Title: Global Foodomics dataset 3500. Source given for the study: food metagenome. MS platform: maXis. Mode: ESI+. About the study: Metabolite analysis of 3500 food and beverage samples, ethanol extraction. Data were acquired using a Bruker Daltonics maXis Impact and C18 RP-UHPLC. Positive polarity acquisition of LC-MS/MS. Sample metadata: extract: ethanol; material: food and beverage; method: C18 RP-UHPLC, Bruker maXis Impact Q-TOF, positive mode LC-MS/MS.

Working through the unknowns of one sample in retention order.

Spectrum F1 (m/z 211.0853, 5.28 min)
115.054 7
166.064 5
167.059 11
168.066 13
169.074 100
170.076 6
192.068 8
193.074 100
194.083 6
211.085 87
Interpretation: Likely 1-acetyl beta carboline, CC(=O)c1nccc2c1[nH]c1ccccc12 (C13H10N2O, [M+H]+). Estimated probability 0.72.
Peak formulas, by exact mass: 115.054 C9H7+ loss of C4H4N2O; 166.064 C12H8N+ loss of CH3NO; 167.059 C11H7N2+ loss of C2H4O; 169.074 C11H9N2+ loss of C2H2O; 193.074 C13H9N2+ loss of H2O; 211.085 C13H11N2O+ precursor
Ranked candidates for C13H10N2O [M+H]+: 1-acetyl beta carboline, CC(=O)c1nccc2c1[nH]c1ccccc12 (0.72); 1-(3H-benzo[e]benzimidazol-2-yl)ethanone, CC(=O)c1nc2c(ccc3ccccc32)[nH]1 (0.05); something else (0.23)

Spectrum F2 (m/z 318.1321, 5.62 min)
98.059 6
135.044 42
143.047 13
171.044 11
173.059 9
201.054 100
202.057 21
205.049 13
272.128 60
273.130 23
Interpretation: Likely CC(C)C(NC(=O)C=CC=Cc1ccc2c(c1)OCO2)C(=O)O (C17H19NO5, [M+H]+). Estimated probability 0.73.
Peak formulas, by exact mass: 98.059 C5H8NO+; 135.044 C8H7O2+; 143.047 C10H7O+; 171.044 C11H7O2+; 173.059 C11H9O2+ from *C=CC=Cc1ccc2c(c1)OCO2; 201.054 C12H9O3+ from *C(=O)C=CC=Cc1ccc2c(c1)OCO2; 205.049 C11H9O4+; 272.128 C16H18NO3+ loss of CH2O2
Ranked candidates for C17H19NO5 [M+H]+: CC(C)C(NC(=O)C=CC=Cc1ccc2c(c1)OCO2)C(=O)O (0.73); something else (0.27)

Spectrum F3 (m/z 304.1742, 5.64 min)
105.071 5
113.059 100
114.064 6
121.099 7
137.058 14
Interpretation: Likely C=C(C)C(=O)OCCOCCOCCOC(=O)C(=C)C (C14H22O6, [M+NH4]+). Likely class: Carboxylic acids and derivatives. Estimated probability 0.75.
Peak formulas, by exact mass: 105.071 C8H9+; 113.059 C6H9O2+ from *CCOC(=O)C(=C)C; 121.099 C9H13+; 137.058 C8H9O2+
Ranked candidates for C14H22O6 [M+NH4]+: C=C(C)C(=O)OCCOCCOCCOC(=O)C(=C)C (0.75); something else (0.25)

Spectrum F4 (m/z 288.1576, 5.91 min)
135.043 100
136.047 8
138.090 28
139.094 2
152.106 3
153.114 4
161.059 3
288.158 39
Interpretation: Tentative composition C17H22NO3+. This scan alone may not settle the call. Estimated probability 0.63.
Peak formulas, by exact mass: 135.043 C8H7O2+; 138.090 C8H12NO+; 288.158 C17H22NO3+ precursor

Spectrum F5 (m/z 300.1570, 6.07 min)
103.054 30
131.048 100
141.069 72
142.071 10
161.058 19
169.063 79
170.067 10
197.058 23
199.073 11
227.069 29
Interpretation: Ion formula C18H22NO3+; adduct and structure open. Likely class: Benzodioxoles. This scan alone may not settle the call. Estimated probability 0.93.
Peak formulas, by exact mass: 103.054 C8H7+; 131.048 C9H7O+; 141.069 C11H9+; 161.058 C10H9O2+; 169.063 C12H9O+; 197.058 C13H9O2+; 199.073 C13H11O2+; 227.069 C14H11O3+ loss of C4H11N

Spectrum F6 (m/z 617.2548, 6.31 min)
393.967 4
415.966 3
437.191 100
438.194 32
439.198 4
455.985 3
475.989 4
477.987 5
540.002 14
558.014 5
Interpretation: Likely formula C30H42O12 ([M+Na]+, ion C30H42NaO12+). Estimated probability 0.73.
Peak formulas, by exact mass: 437.191 C24H30NaO6+

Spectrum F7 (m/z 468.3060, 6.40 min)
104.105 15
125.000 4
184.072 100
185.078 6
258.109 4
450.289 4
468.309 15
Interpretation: Tentative composition C22H47NO7P+. This scan alone may not settle the call. Estimated probability 0.82.
Peak formulas, by exact mass: 104.105 C5H14NO+; 184.072 C5H15NO4P+; 468.309 C22H47NO7P+ precursor

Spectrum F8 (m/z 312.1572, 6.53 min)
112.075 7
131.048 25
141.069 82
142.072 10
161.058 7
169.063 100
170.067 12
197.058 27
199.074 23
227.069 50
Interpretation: Tentative composition C19H22NO3+. This scan alone may not settle the call. Estimated probability 0.89.
Peak formulas, by exact mass: 112.075 C6H10NO+; 131.048 C9H7O+; 141.069 C11H9+; 161.058 C10H9O2+; 169.063 C12H9O+; 197.058 C13H9O2+; 199.074 C13H11O2+; 227.069 C14H11O3+ loss of C5H11N

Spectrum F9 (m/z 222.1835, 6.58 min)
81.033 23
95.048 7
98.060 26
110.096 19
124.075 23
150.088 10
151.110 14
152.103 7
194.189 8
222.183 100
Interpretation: Likely the lipid FA 10:2 amide of pyrrolidine (C14H23NO, [M+H]+). Estimated probability 0.81.
Peak formulas, by exact mass: 81.033 C5H5O+; 95.048 C6H7O+; 98.060 C5H8NO+; 110.096 C7H12N+; 124.075 C7H10NO+ loss of C7H14; 151.110 C10H15O+ loss of C4H9N; 194.189 C13H24N+ loss of CO; 222.183 C14H24NO+ precursor

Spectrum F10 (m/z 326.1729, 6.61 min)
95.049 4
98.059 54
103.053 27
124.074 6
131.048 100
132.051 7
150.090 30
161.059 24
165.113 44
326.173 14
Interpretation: Likely O=C(C=CC=CCCC=Cc1ccc2c(c1)OCO2)N1CCCC1 (C20H23NO3, [M+H]+). Likely class: Benzodioxoles. Estimated probability 0.71.
Peak formulas, by exact mass: 98.059 C5H8NO+ from *C(=O)N1CCCC1; 103.053 C8H7+; 124.074 C7H10NO+ from *C=CC(=O)N1CCCC1; 131.048 C9H7O+; 150.090 C9H12NO+ from *C=CC=CC(=O)N1CCCC1; 161.059 C10H9O2+ from *CC=Cc1ccc2c(c1)OCO2; 326.173 C20H24NO3+ precursor
Ranked candidates for C20H23NO3 [M+H]+: O=C(C=CC=CCCC=Cc1ccc2c(c1)OCO2)N1CCCC1 (0.71); something else (0.29)

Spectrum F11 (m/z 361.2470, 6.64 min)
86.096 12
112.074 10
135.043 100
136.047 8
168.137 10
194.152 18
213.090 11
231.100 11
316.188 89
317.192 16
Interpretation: Likely formula C21H32N2O3 ([M+H]+, ion C21H33N2O3+). Estimated probability 0.75.
Peak formulas, by exact mass: 86.096 C5H12N+; 112.074 C6H10NO+; 135.043 C8H7O2+; 168.137 C10H18NO+; 194.152 C12H20NO+; 231.100 C14H15O3+; 316.188 C19H26NO3+ loss of C2H7N

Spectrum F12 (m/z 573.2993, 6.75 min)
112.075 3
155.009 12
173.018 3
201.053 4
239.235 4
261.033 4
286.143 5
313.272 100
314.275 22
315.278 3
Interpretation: Likely the lipid LPI 16:0 (C25H49O12P, [M+H]+). Estimated probability 0.73.
Peak formulas, by exact mass: 155.009 C3H8O5P+; 313.272 C19H37O3+

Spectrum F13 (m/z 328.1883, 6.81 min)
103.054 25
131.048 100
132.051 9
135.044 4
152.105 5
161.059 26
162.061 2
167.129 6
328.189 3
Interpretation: Ion formula C20H26NO3+; adduct and structure open. Likely class: Benzodioxoles. This scan alone may not settle the call. Estimated probability 0.96.
Peak formulas, by exact mass: 103.054 C8H7+; 131.048 C9H7O+; 135.044 C8H7O2+; 152.105 C9H14NO+; 161.059 C10H9O2+; 328.189 C20H26NO3+ precursor

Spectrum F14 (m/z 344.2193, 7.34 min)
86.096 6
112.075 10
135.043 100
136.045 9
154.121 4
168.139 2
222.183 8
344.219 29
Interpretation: Likely Piperolein B, O=C(CCCCCCC=Cc1ccc2c(c1)OCO2)N1CCCCC1 (C21H29NO3, [M+H]+). Estimated probability 0.82.
Peak formulas, by exact mass: 86.096 C5H12N+ from *N1CCCCC1; 112.075 C6H10NO+ from *C(=O)N1CCCCC1; 135.043 C8H7O2+; 222.183 C14H24NO+ from *C=CCCCCCCC(=O)N1CCCCC1; 344.219 C21H30NO3+ precursor
Ranked candidates for C21H29NO3 [M+H]+: Piperolein B, O=C(CCCCCCC=Cc1ccc2c(c1)OCO2)N1CCCCC1 (0.82); something else (0.18)

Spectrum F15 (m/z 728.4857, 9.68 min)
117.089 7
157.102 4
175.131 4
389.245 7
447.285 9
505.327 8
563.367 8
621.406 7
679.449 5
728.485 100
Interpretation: Tentative composition C39H71NO9P+. This scan alone may not settle the call. Estimated probability 0.68.
Peak formulas, by exact mass: 117.089 C6H13O2+; 157.102 C12H13+; 175.131 C9H19O3+; 447.285 C23H44O6P+; 505.327 C26H50O7P+; 621.406 C32H62O9P+; 728.485 C39H71NO9P+ precursor

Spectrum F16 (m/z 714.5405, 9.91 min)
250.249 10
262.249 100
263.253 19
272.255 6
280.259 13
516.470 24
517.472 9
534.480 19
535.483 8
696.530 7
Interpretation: A weak lead: HexCer 34:2;O3, C40H75NO9, [M+H]+. Estimated probability 0.52.
Peak formulas, by exact mass: 250.249 C17H32N+; 262.249 C18H32N+; 272.255 C16H34NO2+; 280.259 C18H34NO+

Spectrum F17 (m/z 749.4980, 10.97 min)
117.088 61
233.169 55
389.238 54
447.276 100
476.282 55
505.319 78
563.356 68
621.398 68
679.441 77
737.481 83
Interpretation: Tentative composition C41H73NaO8P+. The selected precursor is its M+2 isotope peak.

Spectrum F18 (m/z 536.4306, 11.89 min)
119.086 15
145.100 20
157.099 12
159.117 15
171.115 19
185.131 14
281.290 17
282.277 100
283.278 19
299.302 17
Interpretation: Tentative composition C32H58NO5+. Estimated probability 0.54.
Peak formulas, by exact mass: 119.086 C9H11+; 145.100 C11H13+; 157.099 C12H13+; 159.117 C12H15+; 171.115 C13H15+; 185.131 C14H17+; 282.277 C18H36NO+

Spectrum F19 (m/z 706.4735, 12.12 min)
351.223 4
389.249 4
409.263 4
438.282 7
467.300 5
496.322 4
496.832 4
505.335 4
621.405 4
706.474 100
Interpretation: Tentative composition C40H69NO7P+. This scan alone may not settle the call.
